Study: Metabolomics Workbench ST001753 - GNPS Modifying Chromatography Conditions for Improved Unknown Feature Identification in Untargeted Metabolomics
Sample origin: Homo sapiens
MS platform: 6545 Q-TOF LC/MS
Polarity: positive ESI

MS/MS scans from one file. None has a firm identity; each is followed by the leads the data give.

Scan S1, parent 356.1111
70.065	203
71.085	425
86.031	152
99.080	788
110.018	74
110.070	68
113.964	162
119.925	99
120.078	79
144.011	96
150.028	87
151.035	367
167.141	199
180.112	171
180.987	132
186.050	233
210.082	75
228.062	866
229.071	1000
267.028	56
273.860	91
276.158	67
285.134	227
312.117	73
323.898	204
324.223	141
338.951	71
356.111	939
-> By mass alone: 99.080 C6H11O+, 71.085 C5H11+, 70.065 C4H8N+.

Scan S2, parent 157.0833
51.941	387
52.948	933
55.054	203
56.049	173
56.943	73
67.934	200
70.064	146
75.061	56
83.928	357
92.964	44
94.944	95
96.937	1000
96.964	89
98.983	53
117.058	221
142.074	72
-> Reads as inorganic or metal-containing ion. Confidence 0.80.

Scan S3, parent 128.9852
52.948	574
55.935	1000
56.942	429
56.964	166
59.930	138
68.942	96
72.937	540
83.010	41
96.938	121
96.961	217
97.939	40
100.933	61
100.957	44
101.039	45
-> Reads as inorganic or metal-containing ion. Confidence 0.80.

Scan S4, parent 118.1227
44.050	303 "C2H6N+ (C4H10O lost)"
45.034	103 "C2H5O+ (C4H11N lost)"
46.066	43 "C2H8N+ (C4H8O lost)"
58.065	793 "C3H8N+ (C3H8O lost)"
59.073	1000
71.929	48
72.081	330 "C4H10N+ (C2H6O lost)"
72.937	163
74.096	127 "C4H12N+ (C2H4O lost)"
91.055	56
100.112	302 "C6H14N+ (H2O lost)"
118.122	153 "C6H16NO+ precursor"
-> [M+H]+ of C6H15NO, probably N,N-Diethylethanolamine, CCN(CC)CCO. Confidence 0.79.
Structure candidates for C6H15NO [M+H]+, most likely first: 0.79 N,N-Diethylethanolamine, CCN(CC)CCO; 0.21 something else

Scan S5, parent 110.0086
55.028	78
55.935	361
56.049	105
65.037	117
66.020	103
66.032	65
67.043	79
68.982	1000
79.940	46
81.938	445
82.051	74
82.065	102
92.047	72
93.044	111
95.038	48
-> Reads as inorganic or metal-containing ion. Confidence 0.80.

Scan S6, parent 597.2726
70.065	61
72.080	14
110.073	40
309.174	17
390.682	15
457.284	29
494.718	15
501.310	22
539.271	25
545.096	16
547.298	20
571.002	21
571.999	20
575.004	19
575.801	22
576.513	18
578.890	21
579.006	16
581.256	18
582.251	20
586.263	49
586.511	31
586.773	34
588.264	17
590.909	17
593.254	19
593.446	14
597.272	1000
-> By mass alone: 72.080 C4H10N+, 70.065 C4H8N+.

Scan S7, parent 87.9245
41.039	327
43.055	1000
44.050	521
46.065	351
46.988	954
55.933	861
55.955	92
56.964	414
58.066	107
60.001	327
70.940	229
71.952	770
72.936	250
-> Reads as inorganic or metal-containing ion. Confidence 0.80.

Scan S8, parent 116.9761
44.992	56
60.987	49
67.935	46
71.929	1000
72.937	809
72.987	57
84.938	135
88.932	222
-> Reads as inorganic or metal-containing ion. Confidence 0.80.

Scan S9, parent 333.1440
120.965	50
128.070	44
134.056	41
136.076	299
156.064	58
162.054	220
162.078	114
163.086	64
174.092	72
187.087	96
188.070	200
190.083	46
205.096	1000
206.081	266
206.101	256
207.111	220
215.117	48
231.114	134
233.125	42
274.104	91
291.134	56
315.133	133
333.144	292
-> Probably not a sample metabolite as such: calcium adduct ion, CaC11H25N4O5+. Confidence 0.60.

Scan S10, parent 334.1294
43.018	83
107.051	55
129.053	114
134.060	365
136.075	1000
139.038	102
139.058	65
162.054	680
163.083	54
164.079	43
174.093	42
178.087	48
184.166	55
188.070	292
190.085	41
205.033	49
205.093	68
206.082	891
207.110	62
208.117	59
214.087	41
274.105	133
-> Mass differences fit C6H10O4 to 188.070. By mass alone: 136.075 C8H10NO+, 43.018 C2H3O+.

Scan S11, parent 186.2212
41.038	45 "C3H5+ (C9H23N lost)"
44.050	58 "C2H6N+ (C10H22 lost)"
57.070	373 "C4H9+ (C8H19N lost)"
58.036	51
60.080	58 "C3H10N+ (C9H18 lost)"
72.936	76
74.096	266 "C4H12N+ (C8H16 lost)"
81.068	20
86.095	21
93.057	29
125.870	46
128.143	195 "C8H18N+ (C4H10 lost)"
128.962	41
130.158	326 "C8H20N+ (C4H8 lost)"
138.979	67
156.889	15
172.971	31
186.220	1000 "C12H28N+ precursor"
-> Tentative composition C12H28N+. This spectrum alone may not be enough to confirm it. Confidence 0.84.

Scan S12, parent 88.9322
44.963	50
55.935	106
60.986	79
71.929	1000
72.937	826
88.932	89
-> Reads as inorganic or metal-containing ion. Confidence 0.80.

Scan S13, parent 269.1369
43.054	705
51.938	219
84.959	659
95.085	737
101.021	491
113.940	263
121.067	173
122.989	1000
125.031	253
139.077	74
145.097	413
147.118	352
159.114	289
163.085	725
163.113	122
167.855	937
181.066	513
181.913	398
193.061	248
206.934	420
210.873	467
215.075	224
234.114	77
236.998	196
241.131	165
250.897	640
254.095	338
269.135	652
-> By mass alone: 145.097 C6H13N2O2+, 95.085 C7H11+, 43.054 C3H7+.

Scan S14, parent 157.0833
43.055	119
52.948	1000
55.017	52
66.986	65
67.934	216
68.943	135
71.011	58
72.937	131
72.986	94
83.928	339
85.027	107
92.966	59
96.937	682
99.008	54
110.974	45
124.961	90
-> Reads as inorganic or metal-containing ion. Confidence 0.80.

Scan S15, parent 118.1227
44.050	224 "C2H6N+ (C4H10O lost)"
45.034	203 "C2H5O+ (C4H11N lost)"
55.054	40 "C4H7+ (C2H9NO lost)"
58.065	805 "C3H8N+ (C3H8O lost)"
59.073	1000
71.929	43
72.081	316 "C4H10N+ (C2H6O lost)"
72.936	208
73.939	60
74.096	63 "C4H12N+ (C2H4O lost)"
85.937	48
91.055	51
100.112	233 "C6H14N+ (H2O lost)"
118.122	125 "C6H16NO+ precursor"
-> [M+H]+ of C6H15NO, probably N,N-Diethylethanolamine, CCN(CC)CCO. Class: Organonitrogen compounds. Confidence 0.78.
Structure candidates for C6H15NO [M+H]+, most likely first: 0.78 N,N-Diethylethanolamine, CCN(CC)CCO; 0.22 something else
